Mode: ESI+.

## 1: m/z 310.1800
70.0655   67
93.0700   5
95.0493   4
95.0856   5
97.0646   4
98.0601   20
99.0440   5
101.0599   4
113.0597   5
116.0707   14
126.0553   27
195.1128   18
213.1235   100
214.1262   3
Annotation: Fragments with one fitting formula: 126.0553 C6H8NO2+, 116.0707 C5H10NO2+, 93.0700 C7H9+, 70.0655 C4H8N+. Observed at 39 s.

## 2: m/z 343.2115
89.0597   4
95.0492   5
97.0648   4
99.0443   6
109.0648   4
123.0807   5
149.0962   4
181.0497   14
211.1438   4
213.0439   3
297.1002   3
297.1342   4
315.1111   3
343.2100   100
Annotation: Fragments with one fitting formula: 89.0597 C4H9O2+. Observed at 117 s.

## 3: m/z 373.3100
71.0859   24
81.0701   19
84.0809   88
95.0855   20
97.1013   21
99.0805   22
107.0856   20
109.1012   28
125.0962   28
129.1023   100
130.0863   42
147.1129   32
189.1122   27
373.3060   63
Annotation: Fragments with one fitting formula: 147.1129 C6H15N2O2+, 109.1012 C8H13+, 107.0856 C8H11+, 97.1013 C7H13+, 95.0855 C7H11+, 84.0809 C5H10N+, 81.0701 C6H9+, 71.0859 C5H11+. Observed at 258 s.

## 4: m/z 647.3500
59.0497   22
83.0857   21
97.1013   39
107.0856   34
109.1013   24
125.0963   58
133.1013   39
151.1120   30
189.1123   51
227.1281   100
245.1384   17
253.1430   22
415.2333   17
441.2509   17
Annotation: Fragments with one fitting formula: 109.1013 C8H13+, 107.0856 C8H11+, 97.1013 C7H13+, 83.0857 C6H11+, 59.0497 C3H7O+. Observed at 283 s.

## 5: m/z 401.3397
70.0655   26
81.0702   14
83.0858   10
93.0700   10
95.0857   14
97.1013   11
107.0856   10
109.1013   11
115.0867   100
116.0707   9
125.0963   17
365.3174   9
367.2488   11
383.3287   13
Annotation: Precursor loses H2O to 383.3287. Ranked ion formulas (unconfirmed): C22H45N2O4+ (95% of fragment height). If right, neutral C22H44N2O4, [M+H]+. If C22H45N2O4+: fragment formulas: 383.3287 C22H43N2O3+, 365.3174 C22H41N2O2+, 116.0707 C5H10NO2+, 115.0867 C5H11N2O+, 109.1013 C8H13+, 107.0856 C8H11+, 97.1013 C7H13+, 95.0857 C7H11+, 93.0700 C7H9+, 83.0858 C6H11+, 81.0702 C6H9+, 70.0655 C4H8N+. Observed at 298 s.

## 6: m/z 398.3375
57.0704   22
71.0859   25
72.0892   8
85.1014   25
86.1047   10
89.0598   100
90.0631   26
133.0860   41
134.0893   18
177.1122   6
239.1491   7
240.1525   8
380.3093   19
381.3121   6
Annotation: Fragments with one fitting formula: 89.0598 C4H9O2+, 85.1014 C6H13+, 71.0859 C5H11+, 57.0704 C4H9+. Observed at 312 s.

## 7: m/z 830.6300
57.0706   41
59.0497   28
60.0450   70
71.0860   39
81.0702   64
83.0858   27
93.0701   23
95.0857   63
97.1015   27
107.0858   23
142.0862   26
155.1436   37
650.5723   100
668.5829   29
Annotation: Fragments with one fitting formula: 155.1436 C10H19O+, 107.0858 C8H11+, 97.1015 C7H13+, 95.0857 C7H11+, 93.0701 C7H9+, 83.0858 C6H11+, 81.0702 C6H9+, 71.0860 C5H11+, 60.0450 C2H6NO+, 59.0497 C3H7O+, 57.0706 C4H9+. Observed at 418 s.

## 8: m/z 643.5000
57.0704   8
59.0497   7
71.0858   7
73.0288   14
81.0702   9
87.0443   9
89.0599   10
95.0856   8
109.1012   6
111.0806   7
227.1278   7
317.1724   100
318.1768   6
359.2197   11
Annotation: Fragments with one fitting formula: 109.1012 C8H13+, 95.0856 C7H11+, 89.0599 C4H9O2+, 87.0443 C4H7O2+, 81.0702 C6H9+, 73.0288 C3H5O2+, 71.0858 C5H11+, 59.0497 C3H7O+, 57.0704 C4H9+. Ranked ion formulas (unconfirmed): C34H67N4O7+ (96% of fragment height). Observed at 439 s.

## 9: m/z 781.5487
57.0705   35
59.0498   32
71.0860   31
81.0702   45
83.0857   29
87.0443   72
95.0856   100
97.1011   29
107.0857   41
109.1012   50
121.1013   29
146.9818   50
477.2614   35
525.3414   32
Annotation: Fragments with one fitting formula: 109.1012 C8H13+, 107.0857 C8H11+, 97.1011 C7H13+, 95.0856 C7H11+, 87.0443 C4H7O2+, 83.0857 C6H11+, 81.0702 C6H9+, 71.0860 C5H11+, 59.0498 C3H7O+, 57.0705 C4H9+. Observed at 446 s.

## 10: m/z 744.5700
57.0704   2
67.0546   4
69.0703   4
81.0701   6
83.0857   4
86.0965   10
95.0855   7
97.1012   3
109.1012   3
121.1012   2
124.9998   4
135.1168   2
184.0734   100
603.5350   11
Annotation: Fragments with one fitting formula: 95.0855 C7H11+, 86.0965 C5H12N+, 81.0701 C6H9+. Observed at 460 s.

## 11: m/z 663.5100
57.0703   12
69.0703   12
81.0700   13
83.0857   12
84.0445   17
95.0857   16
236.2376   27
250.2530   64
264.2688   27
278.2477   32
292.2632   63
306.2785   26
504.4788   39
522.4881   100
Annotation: Fragments with one fitting formula: 95.0857 C7H11+, 84.0445 C4H6NO+, 83.0857 C6H11+, 81.0700 C6H9+, 69.0703 C5H9+, 57.0703 C4H9+. Ranked ion formulas (unconfirmed): C42H67N2O4+ (96% of fragment height); C35H72N2O7P+ (96% of fragment height). Observed at 464 s.

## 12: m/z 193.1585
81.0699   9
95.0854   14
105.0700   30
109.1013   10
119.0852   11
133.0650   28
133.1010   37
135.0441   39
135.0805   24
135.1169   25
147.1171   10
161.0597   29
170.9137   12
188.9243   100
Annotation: Composition C13H21O+; not identified further. Much of the strong signal is not assigned to this ion. Observed at 534 s.

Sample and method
Organism: Homo sapiens
MS platform: Q Exactive
Study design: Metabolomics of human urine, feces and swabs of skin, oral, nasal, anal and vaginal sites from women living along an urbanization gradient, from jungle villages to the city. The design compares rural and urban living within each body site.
Sample metadata: material: oral cavity; clinical group: healthy; extract: ethanol-water (9:1); method: C18 positive ESI, Q Exactive
Data set: Amerindians UrbanizationGradient
